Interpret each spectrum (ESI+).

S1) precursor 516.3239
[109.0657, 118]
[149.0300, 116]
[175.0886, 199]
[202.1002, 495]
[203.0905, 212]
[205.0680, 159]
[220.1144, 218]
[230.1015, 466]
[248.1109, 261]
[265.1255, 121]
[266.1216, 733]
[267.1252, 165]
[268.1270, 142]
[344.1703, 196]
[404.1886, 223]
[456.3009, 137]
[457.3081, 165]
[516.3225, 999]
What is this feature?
Precursor loses C2H4O2 to 456.3009. Fragments with one fitting formula: 109.0657 C7H9O+. No formula scored well. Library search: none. Retention time: 6.8 min.

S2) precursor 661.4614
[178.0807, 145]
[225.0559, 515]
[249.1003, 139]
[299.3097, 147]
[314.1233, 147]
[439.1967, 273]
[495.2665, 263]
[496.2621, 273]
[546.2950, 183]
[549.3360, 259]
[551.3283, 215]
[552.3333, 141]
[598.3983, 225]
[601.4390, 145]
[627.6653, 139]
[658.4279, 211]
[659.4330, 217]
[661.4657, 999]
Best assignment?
Precursor loses C2H4O2 to 601.4390. Ion formula probably C37H66NaO8+. The call may need more than this one scan. Much of the strong signal is not assigned to this ion. Retention time: 7.1 min.

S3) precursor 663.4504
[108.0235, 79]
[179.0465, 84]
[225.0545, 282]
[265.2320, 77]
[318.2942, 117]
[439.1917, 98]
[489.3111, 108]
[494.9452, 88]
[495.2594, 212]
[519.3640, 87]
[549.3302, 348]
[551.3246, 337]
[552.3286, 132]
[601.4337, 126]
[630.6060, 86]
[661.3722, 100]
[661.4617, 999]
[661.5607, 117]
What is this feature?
The ion is C42H64O4P+. This scan alone may not settle the call. Much of the strong signal is not assigned to this ion. Retention time: 7.1 min.

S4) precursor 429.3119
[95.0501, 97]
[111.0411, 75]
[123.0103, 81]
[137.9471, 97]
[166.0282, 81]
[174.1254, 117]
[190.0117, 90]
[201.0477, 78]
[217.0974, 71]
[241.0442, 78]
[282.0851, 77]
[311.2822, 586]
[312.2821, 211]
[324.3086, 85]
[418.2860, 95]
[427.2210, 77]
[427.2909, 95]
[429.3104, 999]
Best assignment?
Fragments with one fitting formula: 95.0501 C6H7O+. No formula scored well. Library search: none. Retention time: 6.2 min.

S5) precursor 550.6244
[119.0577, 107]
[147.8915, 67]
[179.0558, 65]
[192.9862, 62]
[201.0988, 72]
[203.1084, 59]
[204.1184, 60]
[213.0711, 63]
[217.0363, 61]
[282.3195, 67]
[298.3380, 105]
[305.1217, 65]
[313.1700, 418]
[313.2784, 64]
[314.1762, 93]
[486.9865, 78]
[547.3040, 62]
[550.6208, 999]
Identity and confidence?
No formula scored well. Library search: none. Retention time: 7.0 min.

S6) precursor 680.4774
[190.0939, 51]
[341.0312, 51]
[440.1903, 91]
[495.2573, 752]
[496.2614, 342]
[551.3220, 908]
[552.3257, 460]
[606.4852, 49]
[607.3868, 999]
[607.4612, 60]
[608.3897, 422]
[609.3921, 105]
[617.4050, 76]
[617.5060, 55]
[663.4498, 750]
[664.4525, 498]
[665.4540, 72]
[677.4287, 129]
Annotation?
Precursor loses NH3 to 663.4498. Ion formula probably C42H67NO4P+. Retention time: 7.2 min.

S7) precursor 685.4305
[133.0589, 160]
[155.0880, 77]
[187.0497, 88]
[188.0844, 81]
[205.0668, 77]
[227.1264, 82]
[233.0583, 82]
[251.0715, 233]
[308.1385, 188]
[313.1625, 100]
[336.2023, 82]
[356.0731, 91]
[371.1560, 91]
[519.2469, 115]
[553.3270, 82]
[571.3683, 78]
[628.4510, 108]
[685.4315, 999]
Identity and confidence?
Ion formula probably C42H63NaO4P+. Another ion of the same compound would help confirm this. Retention time: 6.9 min.

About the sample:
Organism: Homo sapiens
Instrument: maXis
This injection: material: mouth rinse; method: C18 reversed-phase, positive ESI, maXis qTOF
Study: Cross Sectional CF Sputum Samples
Tags: cystic fibrosis, sputum
Repository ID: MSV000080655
